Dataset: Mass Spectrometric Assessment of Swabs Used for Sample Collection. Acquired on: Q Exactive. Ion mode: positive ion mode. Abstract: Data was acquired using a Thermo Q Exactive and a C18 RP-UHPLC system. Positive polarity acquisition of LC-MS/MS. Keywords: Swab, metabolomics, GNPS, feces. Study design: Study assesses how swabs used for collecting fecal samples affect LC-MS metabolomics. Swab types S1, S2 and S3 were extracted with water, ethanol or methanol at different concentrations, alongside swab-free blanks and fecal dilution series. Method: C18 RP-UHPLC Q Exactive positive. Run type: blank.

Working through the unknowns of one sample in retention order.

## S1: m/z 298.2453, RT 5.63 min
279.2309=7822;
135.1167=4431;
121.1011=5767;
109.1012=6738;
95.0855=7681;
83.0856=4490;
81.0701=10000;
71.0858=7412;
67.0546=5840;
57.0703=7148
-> Low-mass fragments fit 95.0855 C7H11+, 83.0856 C6H11+, 81.0701 C6H9+, 71.0858 C5H11+, 67.0546 C5H7+, 57.0703 C4H9+.

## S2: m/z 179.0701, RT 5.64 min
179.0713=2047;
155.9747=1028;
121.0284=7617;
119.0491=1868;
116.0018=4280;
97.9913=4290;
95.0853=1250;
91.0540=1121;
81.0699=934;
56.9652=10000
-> Ion formula probably C10H11O3+. The call may need more than this one scan. Much of the strong signal is not assigned to this ion.

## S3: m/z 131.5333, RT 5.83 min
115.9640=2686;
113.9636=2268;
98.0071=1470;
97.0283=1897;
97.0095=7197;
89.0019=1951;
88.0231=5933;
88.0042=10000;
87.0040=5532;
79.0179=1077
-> Unassigned.

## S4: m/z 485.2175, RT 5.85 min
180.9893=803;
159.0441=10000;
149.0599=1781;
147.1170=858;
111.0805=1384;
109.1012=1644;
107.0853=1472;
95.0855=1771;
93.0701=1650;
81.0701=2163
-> Ion formula probably C27H33O8+. A better scan would help confirm this.
Peaks:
159.0441: C10H7O2+
149.0599: C9H9O2+
147.1170: C11H15+
111.0805: C7H11O+
109.1012: C8H13+
107.0853: C8H11+
95.0855: C7H11+
93.0701: C7H9+
81.0701: C6H9+
Ranked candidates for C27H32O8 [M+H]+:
O=C(CCCCCCCC(=O)OCCOC(=O)c1ccccc1)OCCOC(=O)c1ccccc1 (in silico) 0.12
bis(2-benzoyloxyethyl) 2-propylhexanedioate, CCCC(CCCC(=O)OCCOC(=O)c1ccccc1)C(=O)OCCOC(=O)c1ccccc1 0.05
none of these 0.83

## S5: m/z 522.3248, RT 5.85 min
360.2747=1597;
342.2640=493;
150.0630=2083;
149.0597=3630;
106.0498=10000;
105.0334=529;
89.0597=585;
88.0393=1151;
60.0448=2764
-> Low-mass fragments fit 106.0498 C3H8NO3+, 89.0597 C4H9O2+, 88.0393 C3H6NO2+, 60.0448 C2H6NO+.

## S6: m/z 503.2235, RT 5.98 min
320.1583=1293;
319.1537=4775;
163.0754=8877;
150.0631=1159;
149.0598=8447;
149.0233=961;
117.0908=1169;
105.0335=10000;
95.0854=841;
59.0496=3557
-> Candidate ion formulas, none certain: C22H35N2O11+ 0.34. Low-mass fragments fit 95.0854 C7H11+, 59.0496 C3H7O+.

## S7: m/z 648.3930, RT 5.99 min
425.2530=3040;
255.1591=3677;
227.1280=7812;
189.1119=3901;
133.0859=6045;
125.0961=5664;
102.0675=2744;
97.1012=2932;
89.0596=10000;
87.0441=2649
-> Candidate ion formulas, none certain: C32H58NO12+ 0.19. Low-mass fragments fit 133.0859 C6H13O3+, 125.0961 C8H13O+, 97.1012 C7H13+, 89.0596 C4H9O2+, 87.0441 C4H7O2+. Commonly read as 133.0859 (polyethylene glycol unit), 89.0596 (polyethylene glycol unit), though other structures fit.

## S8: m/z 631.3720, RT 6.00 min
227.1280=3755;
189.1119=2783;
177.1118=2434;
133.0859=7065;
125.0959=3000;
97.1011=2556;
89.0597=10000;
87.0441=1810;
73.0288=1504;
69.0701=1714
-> Low-mass fragments fit 133.0859 C6H13O3+, 97.1011 C7H13+, 89.0597 C4H9O2+, 87.0441 C4H7O2+, 73.0288 C3H5O2+, 69.0701 C5H9+. Commonly read as 133.0859 (polyethylene glycol unit), 89.0597 (polyethylene glycol unit), though other structures fit.
